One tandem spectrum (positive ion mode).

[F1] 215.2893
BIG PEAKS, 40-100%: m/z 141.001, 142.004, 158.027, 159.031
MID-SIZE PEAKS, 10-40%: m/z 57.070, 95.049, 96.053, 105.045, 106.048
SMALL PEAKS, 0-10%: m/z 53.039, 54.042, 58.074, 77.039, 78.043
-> No annotation. The spectrum may be mixed. Elutes at 508 s. Collision energy 30.

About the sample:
Organism or sample type: Arabidopsis thaliana
MS platform: Thermo Q Exactive HF hybrid Orbitrap
Method: HILIC amide, positive mode
Material: plant tissue
Study: Arabidopsis Nit1 knockout metabolomics
Accession: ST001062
